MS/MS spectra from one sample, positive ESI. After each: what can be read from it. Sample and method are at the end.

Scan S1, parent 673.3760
strong (>30%): 480.279 [C26H42NO5S+] 462.270 126.023 [C2H8NO3S+]
medium (5-30%): 498.290 [C26H44NO6S+] 355.264 [C24H35O2+] 337.254 319.243 185.133 [C14H17+] 161.133 [C12H17+] 159.118 [C12H15+] 147.118 [C11H15+] 143.086 [C11H11+] 141.055 [C7H9O3+] 133.102 [C10H13+] 107.086 [C8H11+] 105.070 [C8H9+] 95.086 [C7H11+] 93.070 [C7H9+] 81.070 [C6H9+]
weak (<5%): 373.275 309.260 223.149 201.165 199.148 175.148 173.133 145.102 [C11H13+] 135.118 131.086 [C10H11+] 121.102 [C9H13+] 119.086 [C9H11+] 109.102 [C8H13+] 108.012 [C2H6NO2S+] 91.055 85.065 67.054
Call: Best ion formula, uncertain: C33H57N2O10S+. Confidence 0.69. It comes off at 315 s.

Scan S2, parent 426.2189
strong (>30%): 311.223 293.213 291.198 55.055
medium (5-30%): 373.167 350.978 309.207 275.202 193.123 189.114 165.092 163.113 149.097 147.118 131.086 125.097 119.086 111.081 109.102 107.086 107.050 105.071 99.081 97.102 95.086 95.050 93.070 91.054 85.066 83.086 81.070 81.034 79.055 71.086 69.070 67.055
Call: Low-mass fragments fit 163.113 C11H15O+, 147.118 C11H15+, 131.086 C10H11+, 125.097 C8H13O+, 119.086 C9H11+, 111.081 C7H11O+, 109.102 C8H13+, 107.086 C8H11+, 107.050 C7H7O+, 105.071 C8H9+, 99.081 C6H11O+, 97.102 C7H13+, 95.086 C7H11+, 95.050 C6H7O+, 93.070 C7H9+, 91.054 C7H7+, 85.066 C5H9O+, 83.086 C6H11+, 81.070 C6H9+, 81.034 C5H5O+, 79.055 C6H7+, 71.086 C5H11+, 69.070 C5H9+, 67.055 C5H7+, 55.055 C4H7+. It comes off at 323 s.

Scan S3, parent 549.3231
strong (>30%): 107.050 [C7H7O+] 105.034 [C7H5O+]
medium (5-30%): 496.273 [C26H42NO6S+] 478.264 [C26H40NO5S+] 268.091 267.087 [C13H15O6+] 127.039 [C6H7O3+] 126.022 [C2H8NO3S+] 108.053 106.037 69.034 [C4H5O+]
weak (<5%): 79.055
Call: Ion C26H49N2O8S+, likely [M+NH4]+ of C26H45NO8S; structure open. Likely class: Steroids and steroid derivatives. This scan alone may not settle the call. Confidence 0.84. It comes off at 316 s.

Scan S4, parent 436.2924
strong (>30%): 401.215 383.248 355.213 [C19H31O6+] 213.149 [C12H21O3+] 213.114 [C11H17O4+] 195.139 [C12H19O2+] 189.113 [C9H17O4+] 185.118 [C10H17O3+] 125.097 [C8H13O+] 121.102 [C9H13+] 107.086 [C8H11+] 97.102 [C7H13+] 93.070 [C7H9+] 83.086 [C6H11+] 83.050 [C5H7O+] 81.070 [C6H9+] 79.055 [C6H7+] 67.055 [C5H7+] 55.055 [C4H7+]
medium (5-30%): 383.198 195.102 [C11H15O3+] 171.103 [C9H15O3+] 167.108 [C10H15O2+] 149.097 [C10H13O+] 139.113 [C9H15O+] 135.117 [C10H15+] 135.081 [C9H11O+] 131.086 [C10H11+] 109.102 [C8H13+] 105.070 [C8H9+] 97.065 [C6H9O+] 95.086 [C7H11+] 91.054 [C7H7+] 71.049 [C4H7O+] 69.070 [C5H9+] 55.018 [C3H3O+]
Call: Ion C21H42NO8+, likely [M+NH4]+ of C21H38O8; structure open. Confidence 0.88. It comes off at 323 s.

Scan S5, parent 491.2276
strong (>30%): 402.178 [C19H32NO4S2+] 88.040 [C3H6NO2+]
medium (5-30%): 491.225 [precursor] 189.165 [C14H21+] 133.102 [C10H13+] 120.012 [C3H6NO2S+] 119.086 [C9H11+] 107.086 [C8H11+] 105.070 [C8H9+] 95.086 [C7H11+] 93.070 [C7H9+] 91.055 [C7H7+] 81.070 [C6H9+] 79.055 [C6H7+] 70.029 [C3H4NO+] 67.055 [C5H7+]
weak (<5%): 281.158 154.000 [C3H8NO2S2+] 147.081 131.086 121.102 69.070 [C5H9+] 55.055
Call: Ion C22H39N2O6S2+, likely [M+H]+ of C22H38N2O6S2; structure open. Confidence 0.74. It comes off at 323 s.

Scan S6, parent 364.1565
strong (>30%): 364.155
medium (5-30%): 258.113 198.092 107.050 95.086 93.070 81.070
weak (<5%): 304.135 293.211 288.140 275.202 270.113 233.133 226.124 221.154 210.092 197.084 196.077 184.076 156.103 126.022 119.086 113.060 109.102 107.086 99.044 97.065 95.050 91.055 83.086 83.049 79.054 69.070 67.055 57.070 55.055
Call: Candidate ion formulas, none certain: C22H22NO4+ (88% of fragment height). Assuming C22H22NO4+: assigned ions: 304.135 C20H18NO2+, 288.140 C20H18NO+, 270.113 C16H16NO3+, 258.113 C15H16NO3+, 233.133 C18H17+, 226.124 C15H16NO+, 210.092 C14H12NO+, 198.092 C13H12NO+, 196.077 C13H10NO+, 184.076 C12H10NO+, 156.103 C8H14NO2+, 119.086 C9H11+, 113.060 C6H9O2+, 109.102 C8H13+, 107.086 C8H11+, 107.050 C7H7O+, 99.044 C5H7O2+, 97.065 C6H9O+, 95.086 C7H11+, 95.050 C6H7O+, 93.070 C7H9+, 91.055 C7H7+, 83.086 C6H11+, 83.049 C5H7O+, 81.070 C6H9+, 79.054 C6H7+, 69.070 C5H9+, 67.055 C5H7+, 57.070 C4H9+, 55.055 C4H7+. It comes off at 315 s.

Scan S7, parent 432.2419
strong (>30%): 432.242 [precursor] 414.234 [C21H36NO5S+] 293.212 [C18H29O3+] 81.070 [C6H9+] 69.070 [C5H9+] 55.055 [C4H7+]
medium (5-30%): 379.216 [C18H35O6S+] 311.223 [C18H31O4+] 275.201 [C18H27O2+] 246.116 [C11H20NO3S+] 232.101 [C10H18NO3S+] 228.106 [C11H18NO2S+] 211.134 [C12H19O3+] 173.118 [C9H17O3+] 155.108 [C9H15O2+] 151.076 [C9H11O2+] 146.028 [C5H8NO2S+] 139.112 [C9H15O+] 131.087 [C10H11+] 121.102 [C9H13+] 119.086 [C9H11+] 109.102 [C8H13+] 109.065 [C7H9O+] 107.086 [C8H11+] 107.050 [C7H7O+] 105.070 [C8H9+] 97.065 [C6H9O+] 95.086 [C7H11+] 95.049 [C6H7O+] 93.070 [C7H9+] 91.055 [C7H7+] 83.086 [C6H11+] 83.050 [C5H7O+] 79.055 [C6H7+] 71.086 [C5H11+] 67.055 [C5H7+]
Call: Best ion formula, uncertain: C21H38NO6S+. This scan alone may not settle the call. Confidence 0.66. It comes off at 318 s.

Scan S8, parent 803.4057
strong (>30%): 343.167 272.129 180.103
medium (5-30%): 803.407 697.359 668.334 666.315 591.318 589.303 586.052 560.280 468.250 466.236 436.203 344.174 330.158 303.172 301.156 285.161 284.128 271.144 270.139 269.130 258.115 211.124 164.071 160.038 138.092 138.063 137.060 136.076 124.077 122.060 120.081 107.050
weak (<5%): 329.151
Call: Low-mass fragments fit 136.076 C8H10NO+, 124.077 C7H10NO+, 122.060 C7H8NO+, 120.081 C8H10N+, 107.050 C7H7O+. Commonly read as 136.076 (tyrosine immonium), though other structures fit. It comes off at 315 s.

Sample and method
Organism or sample type: Mus musculus
MS platform: Q Exactive
Study: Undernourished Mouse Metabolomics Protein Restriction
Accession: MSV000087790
